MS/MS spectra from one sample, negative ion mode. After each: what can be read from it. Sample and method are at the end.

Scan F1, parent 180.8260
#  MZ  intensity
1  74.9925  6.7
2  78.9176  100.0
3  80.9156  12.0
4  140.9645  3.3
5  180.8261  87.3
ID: Likely inorganic or metal-containing ion. Eluted at 9.7 min. CE 35.

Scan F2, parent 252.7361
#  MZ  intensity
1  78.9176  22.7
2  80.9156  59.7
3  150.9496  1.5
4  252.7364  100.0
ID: Likely inorganic or metal-containing ion. Eluted at 9.7 min. CE 35.

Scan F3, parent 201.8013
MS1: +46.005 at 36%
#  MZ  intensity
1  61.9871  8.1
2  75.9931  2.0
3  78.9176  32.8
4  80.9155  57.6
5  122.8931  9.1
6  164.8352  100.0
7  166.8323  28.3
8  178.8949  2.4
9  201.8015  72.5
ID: Likely inorganic or metal-containing ion. Eluted at 9.7 min. CE 35.

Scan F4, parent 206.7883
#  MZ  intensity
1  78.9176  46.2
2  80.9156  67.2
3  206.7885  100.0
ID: Likely inorganic or metal-containing ion. Eluted at 9.7 min. CE 35.

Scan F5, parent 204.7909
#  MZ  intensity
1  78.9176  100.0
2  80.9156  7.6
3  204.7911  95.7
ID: Likely inorganic or metal-containing ion. Eluted at 9.8 min. CE 35.

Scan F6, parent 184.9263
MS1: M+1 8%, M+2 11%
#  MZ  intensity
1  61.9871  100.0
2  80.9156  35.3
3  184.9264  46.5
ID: Likely inorganic or metal-containing ion. Eluted at 9.9 min. CE 35.

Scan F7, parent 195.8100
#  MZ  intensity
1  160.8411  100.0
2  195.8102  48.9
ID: Likely inorganic or metal-containing ion. A better scan would help confirm this. Eluted at 9.9 min. CE 35.

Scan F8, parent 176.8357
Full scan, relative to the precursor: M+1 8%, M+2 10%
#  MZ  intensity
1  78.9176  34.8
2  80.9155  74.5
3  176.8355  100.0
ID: Likely inorganic or metal-containing ion. A better scan would help confirm this. Eluted at 10.0 min. CE 35.

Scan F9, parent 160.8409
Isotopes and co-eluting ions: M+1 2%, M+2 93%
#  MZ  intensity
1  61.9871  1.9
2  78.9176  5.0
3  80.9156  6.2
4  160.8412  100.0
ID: Likely inorganic or metal-containing ion. Eluted at 10.0 min. CE 35.

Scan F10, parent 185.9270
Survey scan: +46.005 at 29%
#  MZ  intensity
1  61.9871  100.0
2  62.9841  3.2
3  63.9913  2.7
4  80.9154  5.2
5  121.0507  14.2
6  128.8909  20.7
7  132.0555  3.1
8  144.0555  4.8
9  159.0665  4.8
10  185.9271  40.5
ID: Likely inorganic or metal-containing ion. Eluted at 10.0 min. CE 35.

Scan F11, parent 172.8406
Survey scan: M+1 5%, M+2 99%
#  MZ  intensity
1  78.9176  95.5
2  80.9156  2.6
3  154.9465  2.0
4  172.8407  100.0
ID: Likely inorganic or metal-containing ion. Eluted at 10.0 min. CE 35.

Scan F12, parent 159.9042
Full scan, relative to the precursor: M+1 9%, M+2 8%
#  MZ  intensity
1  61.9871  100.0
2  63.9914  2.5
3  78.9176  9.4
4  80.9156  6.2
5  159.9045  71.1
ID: Likely inorganic or metal-containing ion. Eluted at 10.0 min. CE 35.

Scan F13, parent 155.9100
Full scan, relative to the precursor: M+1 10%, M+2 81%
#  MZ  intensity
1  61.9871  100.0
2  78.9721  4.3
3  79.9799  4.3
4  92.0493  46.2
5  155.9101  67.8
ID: Likely inorganic or metal-containing ion. Eluted at 10.0 min. CE 35.

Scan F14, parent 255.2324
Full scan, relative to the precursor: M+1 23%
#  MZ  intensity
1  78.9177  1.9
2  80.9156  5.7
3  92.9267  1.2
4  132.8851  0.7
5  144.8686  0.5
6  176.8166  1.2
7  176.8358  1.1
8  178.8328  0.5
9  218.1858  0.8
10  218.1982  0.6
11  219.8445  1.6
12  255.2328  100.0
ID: C16H31O2-; most likely C16H32O2 as [M-H]-. No structure assigned. Eluted at 10.1 min. CE 35.

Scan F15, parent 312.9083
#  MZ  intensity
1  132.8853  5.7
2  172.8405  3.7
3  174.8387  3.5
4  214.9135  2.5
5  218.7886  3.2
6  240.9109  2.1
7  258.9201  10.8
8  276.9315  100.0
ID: Likely inorganic or metal-containing ion. Eluted at 10.1 min. CE 35.

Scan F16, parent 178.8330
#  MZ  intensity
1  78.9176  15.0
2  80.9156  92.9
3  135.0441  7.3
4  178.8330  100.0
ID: Likely inorganic or metal-containing ion. Eluted at 10.2 min. CE 35.

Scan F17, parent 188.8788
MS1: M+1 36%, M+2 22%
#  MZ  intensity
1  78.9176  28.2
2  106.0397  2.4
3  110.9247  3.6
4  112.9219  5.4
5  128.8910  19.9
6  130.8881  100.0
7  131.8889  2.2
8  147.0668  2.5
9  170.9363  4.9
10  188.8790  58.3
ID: Likely inorganic or metal-containing ion. Eluted at 10.2 min. CE 35.

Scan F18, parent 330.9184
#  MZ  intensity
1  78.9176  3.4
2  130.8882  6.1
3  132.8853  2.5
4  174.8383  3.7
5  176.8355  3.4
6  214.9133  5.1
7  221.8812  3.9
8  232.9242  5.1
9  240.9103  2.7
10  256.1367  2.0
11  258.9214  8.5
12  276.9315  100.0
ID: Likely inorganic or metal-containing ion. Eluted at 10.2 min. CE 35.

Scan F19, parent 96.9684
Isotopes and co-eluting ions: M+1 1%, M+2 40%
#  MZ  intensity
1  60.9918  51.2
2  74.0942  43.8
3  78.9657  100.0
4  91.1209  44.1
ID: Likely inorganic or metal-containing ion. A better scan would help confirm this. Eluted at 10.3 min. CE 35.

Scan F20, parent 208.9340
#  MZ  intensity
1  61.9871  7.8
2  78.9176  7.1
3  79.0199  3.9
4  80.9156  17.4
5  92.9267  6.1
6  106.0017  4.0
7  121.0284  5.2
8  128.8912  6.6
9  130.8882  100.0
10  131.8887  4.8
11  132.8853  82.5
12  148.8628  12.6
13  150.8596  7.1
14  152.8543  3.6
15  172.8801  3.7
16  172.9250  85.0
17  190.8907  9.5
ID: Likely inorganic or metal-containing ion. Eluted at 10.4 min. CE 35.

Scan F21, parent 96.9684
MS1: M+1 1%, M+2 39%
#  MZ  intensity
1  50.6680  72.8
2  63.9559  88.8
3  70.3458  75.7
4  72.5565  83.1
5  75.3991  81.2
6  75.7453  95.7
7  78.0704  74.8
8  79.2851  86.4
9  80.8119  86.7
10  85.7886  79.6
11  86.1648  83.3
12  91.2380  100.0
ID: Likely inorganic or metal-containing ion. A better scan would help confirm this. Eluted at 10.5 min. CE 35.

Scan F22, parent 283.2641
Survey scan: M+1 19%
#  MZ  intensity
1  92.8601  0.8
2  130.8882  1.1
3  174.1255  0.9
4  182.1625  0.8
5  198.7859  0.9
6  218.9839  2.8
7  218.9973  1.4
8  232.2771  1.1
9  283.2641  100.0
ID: Tentative composition C18H35O2-. Eluted at 10.6 min. CE 35.

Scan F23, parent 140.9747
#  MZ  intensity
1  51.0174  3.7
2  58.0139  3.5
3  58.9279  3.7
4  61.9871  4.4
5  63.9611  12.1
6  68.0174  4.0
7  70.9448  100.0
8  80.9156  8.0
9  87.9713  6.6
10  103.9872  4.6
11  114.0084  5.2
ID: Likely inorganic or metal-containing ion. Eluted at 10.7 min. CE 35.

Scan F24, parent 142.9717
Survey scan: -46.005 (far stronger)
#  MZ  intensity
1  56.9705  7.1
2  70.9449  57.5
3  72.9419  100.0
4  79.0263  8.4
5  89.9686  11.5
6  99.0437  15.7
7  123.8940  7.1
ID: Likely inorganic or metal-containing ion. Eluted at 10.7 min. CE 35.

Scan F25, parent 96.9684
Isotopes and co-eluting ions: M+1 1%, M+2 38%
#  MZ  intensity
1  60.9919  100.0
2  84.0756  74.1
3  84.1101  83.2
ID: Likely inorganic or metal-containing ion. A better scan would help confirm this. Eluted at 10.7 min. CE 35.

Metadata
Instrument: Q Exactive
Preparation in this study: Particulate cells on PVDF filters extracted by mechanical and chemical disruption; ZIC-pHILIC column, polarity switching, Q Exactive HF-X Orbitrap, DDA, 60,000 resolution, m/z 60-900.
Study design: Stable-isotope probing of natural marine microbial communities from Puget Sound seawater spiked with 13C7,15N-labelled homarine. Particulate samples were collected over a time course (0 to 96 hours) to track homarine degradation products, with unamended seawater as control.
Setting: Puget Sound seawater, 8 m depth, summer
Material: marine particulate matter on filter
Time: 6 hours
Dose: 90 nM
Treatment: 13C7,15N-labelled homarine
Method: HILIC negative mode DDA
Latitude and longitude as deposited: 48.15 N, 123.01 W
Data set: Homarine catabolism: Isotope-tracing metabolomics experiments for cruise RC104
